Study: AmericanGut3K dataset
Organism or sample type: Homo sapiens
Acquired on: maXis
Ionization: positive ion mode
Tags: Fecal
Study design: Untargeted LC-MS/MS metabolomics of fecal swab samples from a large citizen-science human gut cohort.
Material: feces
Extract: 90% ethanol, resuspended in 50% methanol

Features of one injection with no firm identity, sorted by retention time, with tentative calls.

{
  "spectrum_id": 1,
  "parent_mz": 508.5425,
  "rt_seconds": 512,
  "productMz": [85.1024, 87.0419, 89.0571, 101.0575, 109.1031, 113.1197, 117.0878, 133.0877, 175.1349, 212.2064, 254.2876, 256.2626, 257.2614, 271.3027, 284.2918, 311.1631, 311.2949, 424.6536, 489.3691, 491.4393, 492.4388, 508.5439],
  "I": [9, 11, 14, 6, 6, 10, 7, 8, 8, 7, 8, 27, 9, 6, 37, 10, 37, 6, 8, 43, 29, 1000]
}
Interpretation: Best ion formula, uncertain: C34H70NO+. A better scan would help confirm this.

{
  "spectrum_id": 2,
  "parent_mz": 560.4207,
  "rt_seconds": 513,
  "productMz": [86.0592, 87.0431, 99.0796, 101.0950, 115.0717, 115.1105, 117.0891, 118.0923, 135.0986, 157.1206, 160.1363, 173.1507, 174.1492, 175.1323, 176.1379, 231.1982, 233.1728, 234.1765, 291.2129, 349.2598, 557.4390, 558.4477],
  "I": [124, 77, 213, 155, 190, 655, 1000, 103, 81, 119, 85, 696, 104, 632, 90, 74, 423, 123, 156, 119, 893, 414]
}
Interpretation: Small ions: 174.1492 C9H20NO2+, 87.0431 C4H7O2+, 86.0592 C4H8NO+.

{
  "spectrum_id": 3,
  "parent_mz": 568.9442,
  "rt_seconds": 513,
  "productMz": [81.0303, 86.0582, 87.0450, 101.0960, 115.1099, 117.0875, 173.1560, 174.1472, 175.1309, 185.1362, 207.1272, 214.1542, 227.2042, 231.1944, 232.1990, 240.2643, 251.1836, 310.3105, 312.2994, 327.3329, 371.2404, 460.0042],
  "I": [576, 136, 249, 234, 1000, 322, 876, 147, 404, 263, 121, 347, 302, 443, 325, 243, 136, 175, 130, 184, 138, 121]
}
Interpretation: Best ion formula, uncertain: C22H19Br2O8+. Some main peaks are unassigned, so the spectrum may be mixed.

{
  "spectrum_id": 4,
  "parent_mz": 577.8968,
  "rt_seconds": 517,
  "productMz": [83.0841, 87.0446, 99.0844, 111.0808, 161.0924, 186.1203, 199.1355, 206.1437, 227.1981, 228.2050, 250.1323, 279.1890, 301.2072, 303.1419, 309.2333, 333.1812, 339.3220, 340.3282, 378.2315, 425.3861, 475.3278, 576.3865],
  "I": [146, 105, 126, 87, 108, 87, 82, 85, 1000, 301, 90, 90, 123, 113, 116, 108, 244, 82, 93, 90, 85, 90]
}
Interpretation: Small ions: 111.0808 C7H11O+, 87.0446 C4H7O2+.

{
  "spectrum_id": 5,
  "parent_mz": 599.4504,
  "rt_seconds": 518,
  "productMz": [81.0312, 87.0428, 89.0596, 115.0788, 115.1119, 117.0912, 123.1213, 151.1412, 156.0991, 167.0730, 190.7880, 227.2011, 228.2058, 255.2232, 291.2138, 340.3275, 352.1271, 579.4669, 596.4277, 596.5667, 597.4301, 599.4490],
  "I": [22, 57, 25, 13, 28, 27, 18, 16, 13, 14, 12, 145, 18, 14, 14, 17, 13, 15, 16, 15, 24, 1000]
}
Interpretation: Best ion formula, uncertain: C34H63O8+. A better scan would help confirm this.
Peak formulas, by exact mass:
- 599.4490 = C34H63O8+ precursor
- 227.2011 = C14H27O2+
- 117.0912 = C6H13O2+
- 115.1119 = C7H15O+

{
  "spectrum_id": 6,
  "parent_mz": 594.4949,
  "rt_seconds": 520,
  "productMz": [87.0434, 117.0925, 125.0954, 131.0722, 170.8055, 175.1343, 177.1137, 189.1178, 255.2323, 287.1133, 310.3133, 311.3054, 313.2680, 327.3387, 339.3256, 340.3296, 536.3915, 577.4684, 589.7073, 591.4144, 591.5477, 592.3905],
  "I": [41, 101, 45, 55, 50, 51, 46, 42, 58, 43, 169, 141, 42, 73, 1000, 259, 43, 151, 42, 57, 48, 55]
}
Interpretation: Best ion formula, uncertain: C32H68NO8+. Another ion of the same compound would help confirm this. Some main peaks are unassigned, so the spectrum may be mixed.

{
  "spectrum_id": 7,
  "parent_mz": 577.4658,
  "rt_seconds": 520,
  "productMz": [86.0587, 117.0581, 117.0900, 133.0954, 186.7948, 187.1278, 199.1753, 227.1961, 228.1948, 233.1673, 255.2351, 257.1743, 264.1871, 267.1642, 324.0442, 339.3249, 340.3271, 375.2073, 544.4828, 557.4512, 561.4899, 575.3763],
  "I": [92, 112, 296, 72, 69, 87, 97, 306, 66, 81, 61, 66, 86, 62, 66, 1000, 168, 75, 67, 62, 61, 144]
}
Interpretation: Best ion formula, uncertain: C32H65O8+. A better scan would help confirm this.
Ranked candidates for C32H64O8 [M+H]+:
- CCCCCCCCCCCCCCCCCC(=O)OCCCCOCCOCCOCCOCCOCCO, p=0.10
- CCCCCCCCC=CCCCCCCCCOCCOCCOCCOCCOCCOCCOCCO, p=0.03
- none of these, p=0.87
Peak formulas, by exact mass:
- 339.3249 = C22H43O2+
- 257.1743 = C14H25O4+
- 117.0900 = C6H13O2+

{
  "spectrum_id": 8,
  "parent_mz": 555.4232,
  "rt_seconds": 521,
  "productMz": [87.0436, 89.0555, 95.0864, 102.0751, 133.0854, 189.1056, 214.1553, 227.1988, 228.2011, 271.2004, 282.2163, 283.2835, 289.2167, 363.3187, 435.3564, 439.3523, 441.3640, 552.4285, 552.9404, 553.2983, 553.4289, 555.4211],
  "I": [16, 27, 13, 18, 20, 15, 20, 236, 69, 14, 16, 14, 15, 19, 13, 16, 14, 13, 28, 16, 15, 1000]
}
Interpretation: Best ion formula, uncertain: C30H60NaO7+.
Peak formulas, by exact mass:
- 555.4211 = C30H60NaO7+ precursor
- 289.2167 = C19H29O2+
- 227.1988 = C14H27O2+
- 87.0436 = C4H7O2+
